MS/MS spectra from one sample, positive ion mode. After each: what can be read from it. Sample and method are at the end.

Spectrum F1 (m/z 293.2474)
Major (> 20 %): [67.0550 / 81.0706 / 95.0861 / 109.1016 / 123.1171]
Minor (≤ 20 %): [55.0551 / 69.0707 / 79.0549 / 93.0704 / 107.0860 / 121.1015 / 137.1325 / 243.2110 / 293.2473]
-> Tentatively the lipid FA 18:3 methyl ester (C19H32O2, [M+H]+). CE 27.5.
Assigned peaks: 293.2473 precursor | 243.2110 C18H27+ loss of CH6O2 | 137.1325 C10H17+ | 123.1171 C9H15+ | 121.1015 C9H13+ | 109.1016 C8H13+ | 107.0860 C8H11+ | 95.0861 C7H11+ | 93.0704 C7H9+ | 81.0706 C6H9+ | 79.0549 C6H7+ | 69.0707 C5H9+ | 67.0550 C5H7+ | 55.0551 C4H7+

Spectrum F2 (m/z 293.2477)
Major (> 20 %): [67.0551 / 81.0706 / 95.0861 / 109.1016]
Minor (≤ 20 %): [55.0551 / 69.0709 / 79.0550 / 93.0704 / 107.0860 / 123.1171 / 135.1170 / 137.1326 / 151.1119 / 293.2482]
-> Tentatively the lipid FA 18:3 methyl ester (C19H32O2, [M+H]+). CE 27.5.
Assigned peaks: 293.2482 precursor | 151.1119 C10H15O+ | 137.1326 C10H17+ | 135.1170 C10H15+ | 123.1171 C9H15+ | 109.1016 C8H13+ | 107.0860 C8H11+ | 95.0861 C7H11+ | 93.0704 C7H9+ | 81.0706 C6H9+ | 79.0550 C6H7+ | 69.0709 C5H9+ | 67.0551 C5H7+ | 55.0551 C4H7+

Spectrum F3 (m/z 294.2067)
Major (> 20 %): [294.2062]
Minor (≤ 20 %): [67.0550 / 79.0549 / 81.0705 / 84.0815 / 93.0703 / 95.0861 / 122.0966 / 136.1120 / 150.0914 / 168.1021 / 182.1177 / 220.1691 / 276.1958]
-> Likely formula C17H27NO3 ([M+H]+, ion C17H28NO3+). CE 27.5.
Assigned peaks: 294.2062 precursor | 276.1958 C17H26NO2+ loss of H2O | 220.1691 C14H22NO+ loss of C3H6O2 | 182.1177 C10H16NO2+ | 168.1021 C9H14NO2+ | 150.0914 C9H12NO+ | 136.1120 C9H14N+ | 122.0966 C8H12N+ | 95.0861 C7H11+ | 93.0703 C7H9+ | 84.0815 C5H10N+ | 81.0705 C6H9+ | 79.0549 C6H7+ | 67.0550 C5H7+

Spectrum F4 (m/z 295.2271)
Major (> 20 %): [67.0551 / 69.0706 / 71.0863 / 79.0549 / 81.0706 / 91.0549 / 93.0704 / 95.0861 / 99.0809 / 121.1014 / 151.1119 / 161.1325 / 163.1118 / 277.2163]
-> Tentatively the lipid FA 18:3;O (C18H30O3, [M+H]+). CE 27.5.
Assigned peaks: 277.2163 C18H29O2+ loss of H2O | 163.1118 C11H15O+ | 161.1325 C12H17+ | 151.1119 C10H15O+ | 121.1014 C9H13+ | 99.0809 C6H11O+ | 95.0861 C7H11+ | 93.0704 C7H9+ | 91.0549 C7H7+ | 81.0706 C6H9+ | 79.0549 C6H7+ | 71.0863 C5H11+ | 69.0706 C5H9+ | 67.0551 C5H7+

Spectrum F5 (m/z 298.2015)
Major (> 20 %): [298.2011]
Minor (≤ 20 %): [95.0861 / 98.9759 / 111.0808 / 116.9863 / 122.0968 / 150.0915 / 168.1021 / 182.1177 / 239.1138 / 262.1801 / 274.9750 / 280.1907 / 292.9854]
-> Likely formula C16H27NO4 ([M+H]+, ion C16H28NO4+). CE 27.5.
Assigned peaks: 298.2011 precursor | 280.1907 C16H26NO3+ loss of H2O | 262.1801 C16H24NO2+ loss of 2 H2O | 182.1177 C10H16NO2+ | 168.1021 C9H14NO2+ | 150.0915 C9H12NO+ | 122.0968 C8H12N+ | 111.0808 C7H11O+ | 95.0861 C7H11+

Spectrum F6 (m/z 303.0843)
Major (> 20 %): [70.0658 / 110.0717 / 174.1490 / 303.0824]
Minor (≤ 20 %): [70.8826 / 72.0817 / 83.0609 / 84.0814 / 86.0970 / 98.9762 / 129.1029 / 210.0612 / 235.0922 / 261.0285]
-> Fragments with one fitting formula: 129.1029 C6H13N2O+, 110.0717 C5H8N3+, 86.0970 C5H12N+, 84.0814 C5H10N+, 83.0609 C4H7N2+. Often a marker: 110.0717 (histidine immonium), 84.0814 (lysine or pipecolate immonium); isomers are possible. No confident formula. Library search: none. CE 27.5.

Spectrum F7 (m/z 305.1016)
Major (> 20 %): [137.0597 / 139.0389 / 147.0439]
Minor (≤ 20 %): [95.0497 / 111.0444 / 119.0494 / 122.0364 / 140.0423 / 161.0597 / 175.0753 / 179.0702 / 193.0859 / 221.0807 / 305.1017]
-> Tentatively Symplocosidin, COc1cc(C2Oc3cc(O)cc(O)c3CC2O)ccc1O (C16H16O6, [M+H]+). CE 27.5.
Possible structures for C16H16O6 [M+H]+ (probability): Symplocosidin, COc1cc(C2Oc3cc(O)cc(O)c3CC2O)ccc1O (0.58) | 4'-O-Methylcatechin, COc1ccc(C2Oc3cc(O)cc(O)c3CC2O)cc1O (0.10) | not listed (0.32)
Assigned peaks: 305.1017 precursor | 179.0702 C10H11O3+ | 147.0439 C9H7O2+ | 139.0389 C7H7O3+ | 137.0597 C8H9O2+

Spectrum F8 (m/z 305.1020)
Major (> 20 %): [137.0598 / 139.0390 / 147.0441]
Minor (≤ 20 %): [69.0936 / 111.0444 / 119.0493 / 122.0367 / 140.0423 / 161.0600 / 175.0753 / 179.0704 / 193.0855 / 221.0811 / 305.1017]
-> Tentatively Symplocosidin, COc1cc(C2Oc3cc(O)cc(O)c3CC2O)ccc1O (C16H16O6, [M+H]+). Class: Flavonoids. CE 27.5.
Possible structures for C16H16O6 [M+H]+ (probability): Symplocosidin, COc1cc(C2Oc3cc(O)cc(O)c3CC2O)ccc1O (0.58) | 4'-O-Methylcatechin, COc1ccc(C2Oc3cc(O)cc(O)c3CC2O)cc1O (0.10) | not listed (0.32)
Assigned peaks: 305.1017 precursor | 179.0704 C10H11O3+ | 147.0441 C9H7O2+ | 139.0390 C7H7O3+ | 137.0598 C8H9O2+

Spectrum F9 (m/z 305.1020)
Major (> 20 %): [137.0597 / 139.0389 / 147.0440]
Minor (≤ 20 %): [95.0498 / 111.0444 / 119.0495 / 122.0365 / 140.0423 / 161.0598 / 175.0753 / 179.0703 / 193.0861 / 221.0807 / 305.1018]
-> Tentatively Symplocosidin, COc1cc(C2Oc3cc(O)cc(O)c3CC2O)ccc1O (C16H16O6, [M+H]+). Class: Flavonoids. CE 27.5.
Possible structures for C16H16O6 [M+H]+ (probability): Symplocosidin, COc1cc(C2Oc3cc(O)cc(O)c3CC2O)ccc1O (0.57) | 4'-O-Methylcatechin, COc1ccc(C2Oc3cc(O)cc(O)c3CC2O)cc1O (0.10) | not listed (0.33)
Assigned peaks: 305.1018 precursor | 179.0703 C10H11O3+ | 147.0440 C9H7O2+ | 139.0389 C7H7O3+ | 137.0597 C8H9O2+ | 119.0495 C8H7O+

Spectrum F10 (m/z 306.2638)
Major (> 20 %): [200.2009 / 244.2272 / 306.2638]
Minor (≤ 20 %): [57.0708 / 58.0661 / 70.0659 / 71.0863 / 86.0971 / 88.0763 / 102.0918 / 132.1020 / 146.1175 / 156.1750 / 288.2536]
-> Tentatively 2-[2-[2-(2-hydroxyethoxy)ethyl-octylamino]ethoxy]ethanol, CCCCCCCCN(CCOCCO)CCOCCO (C16H35NO4, [M+H]+). CE 27.5.
Possible structures for C16H35NO4 [M+H]+ (probability): 2-[2-[2-(2-hydroxyethoxy)ethyl-octylamino]ethoxy]ethanol, CCCCCCCCN(CCOCCO)CCOCCO (0.59) | not listed (0.41)
Assigned peaks: 306.2638 precursor | 288.2536 C16H34NO3+ loss of H2O | 244.2272 C14H30NO2+ loss of C2H6O2 | 200.2009 C12H26NO+ | 156.1750 C10H22N+ | 146.1175 C7H16NO2+ | 132.1020 C6H14NO2+ | 102.0918 C5H12NO+ | 88.0763 C4H10NO+ | 86.0971 C5H12N+ | 71.0863 C5H11+ | 70.0659 C4H8N+ | 58.0661 C3H8N+ | 57.0708 C4H9+

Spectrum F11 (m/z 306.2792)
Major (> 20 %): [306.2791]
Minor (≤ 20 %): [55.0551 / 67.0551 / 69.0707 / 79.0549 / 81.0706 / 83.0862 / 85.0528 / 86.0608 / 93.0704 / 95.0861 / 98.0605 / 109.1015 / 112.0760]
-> Likely formula C20H35NO ([M+H]+, ion C20H36NO+). CE 27.5.
Possible structures for C20H35NO [M+H]+ (probability): 2-[(8Z,11Z)-heptadeca-8,11-dienyl]-4,5-dihydro-1,3-oxazole, CCCCCC=CCC=CCCCCCCCC1=NCCO1 (0.49) | not listed (0.51)
Assigned peaks: 306.2791 precursor | 112.0760 C6H10NO+ | 109.1015 C8H13+ | 98.0605 C5H8NO+ | 95.0861 C7H11+ | 93.0704 C7H9+ | 86.0608 C4H8NO+ | 83.0862 C6H11+ | 81.0706 C6H9+ | 79.0549 C6H7+ | 69.0707 C5H9+ | 67.0551 C5H7+ | 55.0551 C4H7+

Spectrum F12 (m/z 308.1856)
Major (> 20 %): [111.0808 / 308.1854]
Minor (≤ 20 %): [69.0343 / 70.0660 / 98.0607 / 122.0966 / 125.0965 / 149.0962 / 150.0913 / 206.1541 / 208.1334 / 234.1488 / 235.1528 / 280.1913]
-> Likely formula C17H25NO4 ([M+H]+, ion C17H26NO4+). CE 27.5.
Assigned peaks: 308.1854 precursor | 280.1913 C16H26NO3+ loss of CO | 234.1488 C14H20NO2+ loss of C3H6O2 | 208.1334 C12H18NO2+ | 206.1541 C13H20NO+ | 150.0913 C9H12NO+ | 149.0962 C10H13O+ | 125.0965 C8H13O+ | 122.0966 C8H12N+ | 111.0808 C7H11O+ | 98.0607 C5H8NO+ | 70.0660 C4H8N+ | 69.0343 C4H5O+

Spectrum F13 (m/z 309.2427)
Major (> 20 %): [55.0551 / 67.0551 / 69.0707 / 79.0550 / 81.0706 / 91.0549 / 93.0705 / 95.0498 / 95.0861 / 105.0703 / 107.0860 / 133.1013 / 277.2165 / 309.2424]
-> Tentatively the lipid FA 18:3;O methyl ester (C19H32O3, [M+H]+). CE 27.5.
Assigned peaks: 309.2424 precursor | 277.2165 C18H29O2+ loss of CH4O | 133.1013 C10H13+ | 107.0860 C8H11+ | 105.0703 C8H9+ | 95.0861 C7H11+ | 95.0498 C6H7O+ | 93.0705 C7H9+ | 91.0549 C7H7+ | 81.0706 C6H9+ | 79.0550 C6H7+ | 69.0707 C5H9+ | 67.0551 C5H7+ | 55.0551 C4H7+

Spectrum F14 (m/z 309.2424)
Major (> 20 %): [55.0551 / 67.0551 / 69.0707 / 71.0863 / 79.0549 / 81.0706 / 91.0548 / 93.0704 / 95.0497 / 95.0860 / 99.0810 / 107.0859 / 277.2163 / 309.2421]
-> Tentatively the lipid FA 18:3;O methyl ester (C19H32O3, [M+H]+). CE 27.5.
Assigned peaks: 309.2421 precursor | 277.2163 C18H29O2+ loss of CH4O | 107.0859 C8H11+ | 99.0810 C6H11O+ | 95.0860 C7H11+ | 95.0497 C6H7O+ | 93.0704 C7H9+ | 91.0548 C7H7+ | 81.0706 C6H9+ | 79.0549 C6H7+ | 71.0863 C5H11+ | 69.0707 C5H9+ | 67.0551 C5H7+ | 55.0551 C4H7+

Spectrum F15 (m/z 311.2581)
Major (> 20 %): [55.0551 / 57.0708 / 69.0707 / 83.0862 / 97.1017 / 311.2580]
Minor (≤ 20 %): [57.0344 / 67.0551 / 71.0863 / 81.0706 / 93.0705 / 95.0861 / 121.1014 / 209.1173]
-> Tentatively the lipid MG 16:1 (C19H36O4, [M+H-H2O]+). CE 27.5.
Assigned peaks: 311.2580 precursor | 121.1014 C9H13+ | 97.1017 C7H13+ | 95.0861 C7H11+ | 93.0705 C7H9+ | 83.0862 C6H11+ | 81.0706 C6H9+ | 71.0863 C5H11+ | 69.0707 C5H9+ | 67.0551 C5H7+ | 57.0708 C4H9+ | 57.0344 C3H5O+ | 55.0551 C4H7+

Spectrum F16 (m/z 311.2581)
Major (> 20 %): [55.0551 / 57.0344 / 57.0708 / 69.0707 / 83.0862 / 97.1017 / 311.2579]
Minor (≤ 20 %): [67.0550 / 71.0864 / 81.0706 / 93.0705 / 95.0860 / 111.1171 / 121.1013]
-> Tentatively the lipid MG 16:1 (C19H36O4, [M+H-H2O]+). CE 27.5.
Assigned peaks: 311.2579 precursor | 121.1013 C9H13+ | 111.1171 C8H15+ | 97.1017 C7H13+ | 95.0860 C7H11+ | 93.0705 C7H9+ | 83.0862 C6H11+ | 81.0706 C6H9+ | 71.0864 C5H11+ | 69.0707 C5H9+ | 67.0550 C5H7+ | 57.0708 C4H9+ | 57.0344 C3H5O+ | 55.0551 C4H7+

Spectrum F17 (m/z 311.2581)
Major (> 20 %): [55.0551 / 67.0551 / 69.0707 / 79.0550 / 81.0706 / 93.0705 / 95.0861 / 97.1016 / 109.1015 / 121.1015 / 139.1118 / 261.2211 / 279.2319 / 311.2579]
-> Likely the lipid FA 18:2;O methyl ester (C19H34O3, [M+H]+). CE 27.5.
Assigned peaks: 311.2579 precursor | 279.2319 C18H31O2+ loss of CH4O | 261.2211 C18H29O+ loss of CH6O2 | 139.1118 C9H15O+ | 121.1015 C9H13+ | 109.1015 C8H13+ | 97.1016 C7H13+ | 95.0861 C7H11+ | 93.0705 C7H9+ | 81.0706 C6H9+ | 79.0550 C6H7+ | 69.0707 C5H9+ | 67.0551 C5H7+ | 55.0551 C4H7+

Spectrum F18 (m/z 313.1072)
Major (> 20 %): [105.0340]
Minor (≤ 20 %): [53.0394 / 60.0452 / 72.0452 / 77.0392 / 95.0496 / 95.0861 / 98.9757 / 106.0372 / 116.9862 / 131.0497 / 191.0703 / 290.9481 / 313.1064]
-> Likely formula C18H16O5 ([M+H]+, ion C18H17O5+). CE 27.5.
Assigned peaks: 313.1064 precursor | 191.0703 C11H11O3+ | 105.0340 C7H5O+ | 95.0496 C6H7O+

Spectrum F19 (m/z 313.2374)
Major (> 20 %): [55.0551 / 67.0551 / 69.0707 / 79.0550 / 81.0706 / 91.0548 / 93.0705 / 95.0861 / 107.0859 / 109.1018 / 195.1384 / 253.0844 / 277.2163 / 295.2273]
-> Likely formula C18H32O4 ([M+H]+, ion C18H33O4+). CE 27.5.
Assigned peaks: 295.2273 C18H31O3+ loss of H2O | 277.2163 C18H29O2+ loss of 2 H2O | 195.1384 C12H19O2+ | 109.1018 C8H13+ | 107.0859 C8H11+ | 95.0861 C7H11+ | 93.0705 C7H9+ | 91.0548 C7H7+ | 81.0706 C6H9+ | 79.0550 C6H7+ | 69.0707 C5H9+ | 67.0551 C5H7+ | 55.0551 C4H7+

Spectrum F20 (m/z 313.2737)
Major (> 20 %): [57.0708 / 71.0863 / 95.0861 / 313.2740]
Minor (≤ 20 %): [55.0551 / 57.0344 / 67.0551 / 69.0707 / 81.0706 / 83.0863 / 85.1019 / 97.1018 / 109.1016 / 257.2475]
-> Likely the lipid MG 16:0 (C19H38O4, [M+H-H2O]+). CE 27.5.
Assigned peaks: 313.2740 precursor | 257.2475 C16H33O2+ loss of C3H4O | 109.1016 C8H13+ | 97.1018 C7H13+ | 95.0861 C7H11+ | 85.1019 C6H13+ | 83.0863 C6H11+ | 81.0706 C6H9+ | 71.0863 C5H11+ | 69.0707 C5H9+ | 67.0551 C5H7+ | 57.0708 C4H9+ | 57.0344 C3H5O+ | 55.0551 C4H7+

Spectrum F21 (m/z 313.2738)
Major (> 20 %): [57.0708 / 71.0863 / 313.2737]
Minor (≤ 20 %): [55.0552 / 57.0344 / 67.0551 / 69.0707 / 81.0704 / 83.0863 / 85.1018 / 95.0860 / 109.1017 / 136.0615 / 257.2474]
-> Tentatively the lipid MG 16:0 (C19H38O4, [M+H-H2O]+). CE 27.5.
Assigned peaks: 313.2737 precursor | 257.2474 C16H33O2+ loss of C3H4O | 109.1017 C8H13+ | 95.0860 C7H11+ | 85.1018 C6H13+ | 83.0863 C6H11+ | 81.0704 C6H9+ | 71.0863 C5H11+ | 69.0707 C5H9+ | 67.0551 C5H7+ | 57.0708 C4H9+ | 57.0344 C3H5O+ | 55.0552 C4H7+

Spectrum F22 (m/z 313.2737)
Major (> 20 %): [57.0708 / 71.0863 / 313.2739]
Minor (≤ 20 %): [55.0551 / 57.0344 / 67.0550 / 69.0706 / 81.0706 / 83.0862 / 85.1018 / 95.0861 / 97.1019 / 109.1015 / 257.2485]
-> Likely the lipid MG 16:0 (C19H38O4, [M+H-H2O]+). CE 27.5.
Assigned peaks: 313.2739 precursor | 257.2485 C16H33O2+ loss of C3H4O | 109.1015 C8H13+ | 97.1019 C7H13+ | 95.0861 C7H11+ | 85.1018 C6H13+ | 83.0862 C6H11+ | 81.0706 C6H9+ | 71.0863 C5H11+ | 69.0706 C5H9+ | 67.0550 C5H7+ | 57.0708 C4H9+ | 57.0344 C3H5O+ | 55.0551 C4H7+

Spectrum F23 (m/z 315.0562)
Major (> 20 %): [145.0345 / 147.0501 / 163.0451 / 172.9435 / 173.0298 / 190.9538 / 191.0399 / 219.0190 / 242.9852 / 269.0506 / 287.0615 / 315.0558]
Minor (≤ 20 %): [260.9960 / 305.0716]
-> Losses from the precursor: CO to 287.0615, CH2O2 to 269.0506. No confident formula. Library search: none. CE 27.5.

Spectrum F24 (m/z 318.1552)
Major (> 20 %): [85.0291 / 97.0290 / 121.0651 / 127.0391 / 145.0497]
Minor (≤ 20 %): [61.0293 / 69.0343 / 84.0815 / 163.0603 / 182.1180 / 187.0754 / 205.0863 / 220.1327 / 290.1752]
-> [M+NH4]+ of C14H20O7; a weak lead is Salidroside, OCC1OC(OCCc2ccc(O)cc2)C(O)C(O)C1O or something close to it. Class: Organooxygen compounds. CE 27.5.
Possible structures for C14H20O7 [M+NH4]+ (probability): Salidroside, OCC1OC(OCCc2ccc(O)cc2)C(O)C(O)C1O (0.67) | OCCc1ccc(OC2OC(CO)C(O)C(O)C2O)cc1 (0.09) | not listed (0.24)
Assigned peaks: 220.1327 C13H18NO2+ loss of CH6O5 | 205.0863 C12H13O3+ | 187.0754 C12H11O2+ | 182.1180 C10H16NO2+ | 163.0603 C6H11O5+ | 145.0497 C6H9O4+ | 127.0391 C6H7O3+ | 121.0651 C8H9O+ | 97.0290 C5H5O2+ | 85.0291 C4H5O2+ | 69.0343 C4H5O+ | 61.0293 C2H5O2+

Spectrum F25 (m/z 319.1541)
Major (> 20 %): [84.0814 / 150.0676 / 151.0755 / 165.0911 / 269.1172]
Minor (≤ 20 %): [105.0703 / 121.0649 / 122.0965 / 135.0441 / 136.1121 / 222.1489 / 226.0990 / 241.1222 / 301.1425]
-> Losses from the precursor: H2O to 301.1425. Fragments with one fitting formula: 151.0755 C9H11O2+, 136.1121 C9H14N+, 122.0965 C8H12N+, 121.0649 C8H9O+, 105.0703 C8H9+, 84.0814 C5H10N+. Often a marker: 84.0814 (lysine or pipecolate immonium); isomers are possible. No confident formula. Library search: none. CE 27.5.

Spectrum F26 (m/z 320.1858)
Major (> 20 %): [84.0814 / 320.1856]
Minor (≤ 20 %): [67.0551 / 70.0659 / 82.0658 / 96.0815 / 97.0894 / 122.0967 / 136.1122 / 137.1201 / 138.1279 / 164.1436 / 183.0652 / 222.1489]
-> Likely formula C18H25NO4 ([M+H]+, ion C18H26NO4+). CE 27.5.
Possible structures for C18H25NO4 [M+H]+ (probability): Neostemonine, COC1=C(C)C(=O)OC1=C1OC2CCCN3CCCC3C2C1C (0.18) | not listed (0.82)
Assigned peaks: 320.1856 precursor | 222.1489 C13H20NO2+ loss of C5H6O2 | 183.0652 C9H11O4+ | 164.1436 C11H18N+ | 138.1279 C9H16N+ | 136.1122 C9H14N+ | 122.0967 C8H12N+ | 96.0815 C6H10N+ | 84.0814 C5H10N+ | 82.0658 C5H8N+ | 70.0659 C4H8N+ | 67.0551 C5H7+

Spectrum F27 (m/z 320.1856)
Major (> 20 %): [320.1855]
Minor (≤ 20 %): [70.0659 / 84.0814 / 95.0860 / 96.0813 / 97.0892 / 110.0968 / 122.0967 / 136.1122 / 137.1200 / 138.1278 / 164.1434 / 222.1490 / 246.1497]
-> Likely formula C18H25NO4 ([M+H]+, ion C18H26NO4+). CE 27.5.
Possible structures for C18H25NO4 [M+H]+ (probability): Neostemonine, COC1=C(C)C(=O)OC1=C1OC2CCCN3CCCC3C2C1C (0.18) | not listed (0.82)
Assigned peaks: 320.1855 precursor | 246.1497 C15H20NO2+ loss of C3H6O2 | 222.1490 C13H20NO2+ loss of C5H6O2 | 164.1434 C11H18N+ | 138.1278 C9H16N+ | 136.1122 C9H14N+ | 122.0967 C8H12N+ | 110.0968 C7H12N+ | 96.0813 C6H10N+ | 95.0860 C7H11+ | 84.0814 C5H10N+ | 70.0659 C4H8N+

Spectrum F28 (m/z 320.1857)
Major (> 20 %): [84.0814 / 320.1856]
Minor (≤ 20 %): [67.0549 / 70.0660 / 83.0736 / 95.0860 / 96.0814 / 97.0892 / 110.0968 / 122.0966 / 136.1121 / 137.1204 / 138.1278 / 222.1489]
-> Likely formula C18H25NO4 ([M+H]+, ion C18H26NO4+). CE 27.5.
Possible structures for C18H25NO4 [M+H]+ (probability): Neostemonine, COC1=C(C)C(=O)OC1=C1OC2CCCN3CCCC3C2C1C (0.18) | not listed (0.82)
Assigned peaks: 320.1856 precursor | 222.1489 C13H20NO2+ loss of C5H6O2 | 138.1278 C9H16N+ | 136.1121 C9H14N+ | 122.0966 C8H12N+ | 110.0968 C7H12N+ | 96.0814 C6H10N+ | 95.0860 C7H11+ | 84.0814 C5H10N+ | 70.0660 C4H8N+ | 67.0549 C5H7+

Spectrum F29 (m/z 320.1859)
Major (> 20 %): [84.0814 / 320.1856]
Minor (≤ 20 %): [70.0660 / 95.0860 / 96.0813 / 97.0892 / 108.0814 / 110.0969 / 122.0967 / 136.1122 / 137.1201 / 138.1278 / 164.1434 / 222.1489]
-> Likely formula C18H25NO4 ([M+H]+, ion C18H26NO4+). CE 27.5.
Possible structures for C18H25NO4 [M+H]+ (probability): Neostemonine, COC1=C(C)C(=O)OC1=C1OC2CCCN3CCCC3C2C1C (0.18) | not listed (0.82)
Assigned peaks: 320.1856 precursor | 222.1489 C13H20NO2+ loss of C5H6O2 | 164.1434 C11H18N+ | 138.1278 C9H16N+ | 136.1122 C9H14N+ | 122.0967 C8H12N+ | 110.0969 C7H12N+ | 108.0814 C7H10N+ | 96.0813 C6H10N+ | 95.0860 C7H11+ | 84.0814 C5H10N+ | 70.0660 C4H8N+

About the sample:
Study organism: Stemona japonica
MS platform: Q Exactive
Title: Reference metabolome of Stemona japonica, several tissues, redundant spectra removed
